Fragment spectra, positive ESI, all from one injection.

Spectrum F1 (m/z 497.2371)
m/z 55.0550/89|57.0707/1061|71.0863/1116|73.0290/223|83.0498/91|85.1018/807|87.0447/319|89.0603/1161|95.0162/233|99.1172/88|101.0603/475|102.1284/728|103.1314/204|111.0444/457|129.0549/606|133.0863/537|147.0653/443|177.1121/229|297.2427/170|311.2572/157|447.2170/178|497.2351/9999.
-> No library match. Formula: undetermined. Small ions: 102.1284 C6H16N+, 99.1172 C7H15+, 89.0603 C4H9O2+, 87.0447 C4H7O2+, 85.1018 C6H13+, 73.0290 C3H5O2+, 71.0863 C5H11+, 57.0707 C4H9+, 55.0550 C4H7+. Retention time: 1.7 min.

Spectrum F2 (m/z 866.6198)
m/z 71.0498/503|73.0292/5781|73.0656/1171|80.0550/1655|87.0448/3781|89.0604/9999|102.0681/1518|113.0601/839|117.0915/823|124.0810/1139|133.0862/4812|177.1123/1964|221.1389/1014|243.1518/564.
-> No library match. Formula: undetermined. Small ions: 89.0604 C4H9O2+, 87.0448 C4H7O2+, 73.0656 C4H9O+, 73.0292 C3H5O2+. Retention time: 1.2 min.

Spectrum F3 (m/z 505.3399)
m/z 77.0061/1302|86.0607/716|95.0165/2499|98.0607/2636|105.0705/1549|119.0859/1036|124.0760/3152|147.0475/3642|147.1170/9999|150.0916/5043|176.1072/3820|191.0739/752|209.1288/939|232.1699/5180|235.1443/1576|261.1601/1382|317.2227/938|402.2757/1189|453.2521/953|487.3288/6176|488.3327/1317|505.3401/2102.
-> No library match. Formula: undetermined. Small ions: 147.1170 C11H15+, 119.0859 C9H11+, 105.0705 C8H9+, 86.0607 C4H8NO+. Retention time: 1.6 min.

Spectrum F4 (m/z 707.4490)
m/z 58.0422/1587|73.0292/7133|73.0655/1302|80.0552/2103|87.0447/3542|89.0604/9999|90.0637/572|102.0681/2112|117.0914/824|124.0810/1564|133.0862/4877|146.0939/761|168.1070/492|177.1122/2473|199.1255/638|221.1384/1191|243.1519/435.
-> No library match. Formula: undetermined. Small ions: 89.0604 C4H9O2+, 87.0447 C4H7O2+, 73.0292 C3H5O2+. Retention time: 1.2 min.

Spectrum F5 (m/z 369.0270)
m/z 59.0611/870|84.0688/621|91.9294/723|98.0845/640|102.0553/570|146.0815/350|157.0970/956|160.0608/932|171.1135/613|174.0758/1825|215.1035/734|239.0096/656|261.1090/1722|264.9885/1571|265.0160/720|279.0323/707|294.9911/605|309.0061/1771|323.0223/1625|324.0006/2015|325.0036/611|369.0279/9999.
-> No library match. Formula: undetermined. Losses from the precursor: CH2O2 to 323.0223, C2H4O2 to 309.0061. Small ions: 146.0815 C6H12NO3+, 102.0553 C4H8NO2+, 59.0611 C2H7N2+. Retention time: 1.5 min.

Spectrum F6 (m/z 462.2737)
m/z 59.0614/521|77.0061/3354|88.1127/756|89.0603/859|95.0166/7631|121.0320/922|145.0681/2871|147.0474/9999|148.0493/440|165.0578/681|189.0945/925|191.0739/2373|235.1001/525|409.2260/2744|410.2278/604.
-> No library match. Formula: undetermined. Small ions: 89.0603 C4H9O2+, 88.1127 C5H14N+, 59.0614 C2H7N2+. Retention time: 1.8 min.

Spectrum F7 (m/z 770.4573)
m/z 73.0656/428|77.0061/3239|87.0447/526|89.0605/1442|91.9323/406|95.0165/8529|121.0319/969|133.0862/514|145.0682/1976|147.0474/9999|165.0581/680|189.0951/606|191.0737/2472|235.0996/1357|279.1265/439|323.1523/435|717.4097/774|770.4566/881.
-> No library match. Formula: undetermined. Small ions: 89.0605 C4H9O2+, 87.0447 C4H7O2+. Retention time: 1.7 min.

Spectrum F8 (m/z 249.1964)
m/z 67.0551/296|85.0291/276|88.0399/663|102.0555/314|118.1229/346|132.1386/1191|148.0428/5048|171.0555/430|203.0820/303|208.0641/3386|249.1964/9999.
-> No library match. Formula: undetermined. Small ions: 118.1229 C6H16NO+, 67.0551 C5H7+. Retention time: 1.8 min.

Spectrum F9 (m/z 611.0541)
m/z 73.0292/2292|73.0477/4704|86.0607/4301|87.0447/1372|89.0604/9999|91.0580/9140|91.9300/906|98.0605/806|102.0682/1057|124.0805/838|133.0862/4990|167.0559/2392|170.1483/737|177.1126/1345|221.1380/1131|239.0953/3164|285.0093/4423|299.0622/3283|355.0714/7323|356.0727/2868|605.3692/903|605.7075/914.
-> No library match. Formula: undetermined. Small ions: 89.0604 C4H9O2+, 87.0447 C4H7O2+, 86.0607 C4H8NO+, 73.0292 C3H5O2+. Retention time: 1.5 min.

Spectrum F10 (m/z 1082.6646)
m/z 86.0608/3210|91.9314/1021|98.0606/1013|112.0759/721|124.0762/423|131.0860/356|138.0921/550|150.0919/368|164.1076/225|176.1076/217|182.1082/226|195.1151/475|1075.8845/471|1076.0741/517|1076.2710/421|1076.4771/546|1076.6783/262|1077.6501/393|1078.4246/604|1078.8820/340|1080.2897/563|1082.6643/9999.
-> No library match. Formula: undetermined. Small ions: 131.0860 C10H11+, 86.0608 C4H8NO+. Retention time: 1.6 min.

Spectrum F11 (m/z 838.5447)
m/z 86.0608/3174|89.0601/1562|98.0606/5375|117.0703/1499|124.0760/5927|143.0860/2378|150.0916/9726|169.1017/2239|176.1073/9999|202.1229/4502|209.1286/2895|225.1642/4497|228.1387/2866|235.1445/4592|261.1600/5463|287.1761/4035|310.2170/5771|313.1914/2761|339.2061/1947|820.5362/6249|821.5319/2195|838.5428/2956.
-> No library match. Formula: undetermined. Losses from the precursor: H2O to 820.5362. Small ions: 169.1017 C13H13+, 143.0860 C11H11+, 117.0703 C9H9+, 89.0601 C4H9O2+, 86.0608 C4H8NO+. Retention time: 1.7 min.

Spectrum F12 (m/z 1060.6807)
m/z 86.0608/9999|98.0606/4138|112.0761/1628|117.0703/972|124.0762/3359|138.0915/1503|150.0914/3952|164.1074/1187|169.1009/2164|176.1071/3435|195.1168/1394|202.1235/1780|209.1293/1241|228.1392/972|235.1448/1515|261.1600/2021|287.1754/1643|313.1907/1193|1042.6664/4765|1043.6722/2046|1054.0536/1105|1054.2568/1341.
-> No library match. Formula: undetermined. Small ions: 117.0703 C9H9+, 86.0608 C4H8NO+. Retention time: 1.6 min.

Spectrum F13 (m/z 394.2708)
m/z 59.0612/1127 = C2H7N2+|74.0972/3061 = C4H12N+|79.0550/455 = C6H7+|86.0607/1359 = C4H8NO+|93.0705/2702 = C7H9+|98.0606/6708 = C5H8NO+|121.1015/9999 = C9H13+|122.1048/594|124.0759/4006 = C7H10NO+|150.0915/5356 = C9H12NO+|206.1542/9364 = C13H20NO+|207.1577/904|209.1288/1048 = C11H17N2O2+|235.1442/1337 = C13H19N2O2+|291.2069/1914 = C17H27N2O2+|376.2599/7489 = C21H34N3O3+ (H2O lost)|377.2628/1523|394.2702/1976 = C21H36N3O4+ (precursor).
-> Ion formula probably C21H36N3O4+. (p = 0.80). Retention time: 1.6 min.

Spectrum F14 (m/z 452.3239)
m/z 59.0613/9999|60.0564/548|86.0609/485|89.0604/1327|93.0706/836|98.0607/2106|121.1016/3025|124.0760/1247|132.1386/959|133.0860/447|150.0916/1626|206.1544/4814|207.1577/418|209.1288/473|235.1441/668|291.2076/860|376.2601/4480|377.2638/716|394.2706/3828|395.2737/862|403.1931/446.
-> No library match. Formula candidates: C23H42N5O4+ 0.09. Small ions: 132.1386 C7H18NO+, 121.1016 C9H13+, 93.0706 C7H9+, 89.0604 C4H9O2+, 59.0613 C2H7N2+. Retention time: 1.8 min.

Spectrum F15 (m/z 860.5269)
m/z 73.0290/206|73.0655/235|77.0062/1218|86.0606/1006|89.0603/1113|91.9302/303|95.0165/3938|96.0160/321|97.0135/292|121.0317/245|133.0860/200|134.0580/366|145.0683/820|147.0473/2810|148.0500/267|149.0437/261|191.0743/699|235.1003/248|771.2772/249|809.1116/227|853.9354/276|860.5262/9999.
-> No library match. Formula: undetermined. Small ions: 89.0603 C4H9O2+, 86.0606 C4H8NO+, 73.0290 C3H5O2+. Retention time: 1.7 min.

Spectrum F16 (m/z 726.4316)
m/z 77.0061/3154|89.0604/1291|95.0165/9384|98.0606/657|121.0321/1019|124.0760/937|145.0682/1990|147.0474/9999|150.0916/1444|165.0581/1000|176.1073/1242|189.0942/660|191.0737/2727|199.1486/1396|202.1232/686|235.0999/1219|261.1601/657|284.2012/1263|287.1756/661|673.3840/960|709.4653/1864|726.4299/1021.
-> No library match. Formula: undetermined. Small ions: 89.0604 C4H9O2+. Retention time: 1.7 min.

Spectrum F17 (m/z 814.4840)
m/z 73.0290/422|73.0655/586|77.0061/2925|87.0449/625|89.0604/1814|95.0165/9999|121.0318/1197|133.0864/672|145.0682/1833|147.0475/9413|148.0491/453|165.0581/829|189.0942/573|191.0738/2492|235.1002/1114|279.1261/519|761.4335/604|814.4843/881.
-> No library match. Formula: undetermined. Small ions: 89.0604 C4H9O2+, 87.0449 C4H7O2+. Retention time: 1.7 min.

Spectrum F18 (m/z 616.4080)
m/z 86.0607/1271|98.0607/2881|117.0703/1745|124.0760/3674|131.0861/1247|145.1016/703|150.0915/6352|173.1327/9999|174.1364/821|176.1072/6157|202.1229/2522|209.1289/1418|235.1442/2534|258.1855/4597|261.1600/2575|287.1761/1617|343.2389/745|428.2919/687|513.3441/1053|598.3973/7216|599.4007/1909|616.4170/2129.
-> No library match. Formula: undetermined. Small ions: 145.1016 C11H13+, 131.0861 C10H11+, 117.0703 C9H9+, 86.0607 C4H8NO+. Retention time: 1.7 min.

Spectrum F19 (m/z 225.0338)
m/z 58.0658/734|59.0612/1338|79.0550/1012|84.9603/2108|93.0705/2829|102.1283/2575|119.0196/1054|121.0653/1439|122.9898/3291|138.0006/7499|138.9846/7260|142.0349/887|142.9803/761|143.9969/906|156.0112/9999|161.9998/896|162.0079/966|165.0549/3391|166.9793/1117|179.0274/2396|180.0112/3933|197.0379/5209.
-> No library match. Formula candidates: C9H9N2O3S+ 0.79. Top candidate: [M+H]+ of C9H8N2O3S. If C9H9N2O3S+: fragment formulas: 197.0379 C8H9N2O2S+, 180.0112 C8H6NO2S+, 179.0274 C8H7N2OS+, 165.0549 C9H9O3+, 156.0112 C6H6NO2S+, 142.9803 C5H3O3S+, 138.0006 C6H4NOS+, 121.0653 C8H9O+, 93.0705 C7H9+, 79.0550 C6H7+. Retention time: 1.1 min.

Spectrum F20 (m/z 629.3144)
m/z 69.9206/111|69.9249/430|73.0292/545 = C3H5O2+|87.0448/680 = C4H7O2+|89.0604/2452 = C4H9O2+|90.0636/241|91.9302/325|95.0164/425|121.0231/140|133.0863/1127 = C6H13O3+|147.0475/548|177.1123/431 = C8H17O4+|191.0742/233|199.1326/127 = C11H19O3+|221.1388/111 = C10H21O5+|579.2981/405|580.3024/122|629.3152/9999 = C26H54KO14+ (precursor).
-> [M+K]+ of C26H54O14; a weak lead is HO-PEG13-OH, OCCOCCOCCOCCOCCOCCOCCOCCOCCOCCOCCOCCOCCO or something close to it. (p = 0.56). Retention time: 1.7 min.
Structure candidates for C26H54O14 [M+K]+, most likely first: 0.45 HO-PEG13-OH, OCCOCCOCCOCCOCCOCCOCCOCCOCCOCCOCCOCCOCCO | 0.55 something else

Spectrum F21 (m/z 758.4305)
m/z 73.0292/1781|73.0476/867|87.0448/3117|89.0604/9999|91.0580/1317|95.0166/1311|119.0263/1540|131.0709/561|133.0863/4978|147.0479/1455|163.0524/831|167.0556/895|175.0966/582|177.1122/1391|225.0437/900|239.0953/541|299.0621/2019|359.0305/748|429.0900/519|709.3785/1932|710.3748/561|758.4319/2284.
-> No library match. Formula: undetermined. Small ions: 89.0604 C4H9O2+, 87.0448 C4H7O2+, 73.0292 C3H5O2+. Retention time: 1.7 min.

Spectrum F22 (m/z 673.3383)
m/z 59.0610/401|73.0291/804 = C3H5O2+|87.0447/1036 = C4H7O2+|89.0604/3181 = C4H9O2+|91.9299/253|95.0164/576|121.0234/381|133.0861/1599 = C6H13O3+|147.0478/660|150.0916/621|173.1327/1133 = C13H17+|176.1075/645|177.1124/696 = C8H17O4+|221.1382/226 = C10H21O5+|235.1442/440|258.1854/684|287.1760/346|598.4018/728|616.4012/859|623.3228/476|624.3287/312|673.3409/9999 = C28H58KO15+ (precursor).
-> [M+K]+ of C28H58O15; best candidate, uncertain: HO-PEG14-OH, OCCOCCOCCOCCOCCOCCOCCOCCOCCOCCOCCOCCOCCOCCO. Another ion of the same compound would help confirm this. (p = 0.58). Retention time: 1.8 min.

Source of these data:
Organism: Homo sapiens
MS platform: Q-Exactive
Preparation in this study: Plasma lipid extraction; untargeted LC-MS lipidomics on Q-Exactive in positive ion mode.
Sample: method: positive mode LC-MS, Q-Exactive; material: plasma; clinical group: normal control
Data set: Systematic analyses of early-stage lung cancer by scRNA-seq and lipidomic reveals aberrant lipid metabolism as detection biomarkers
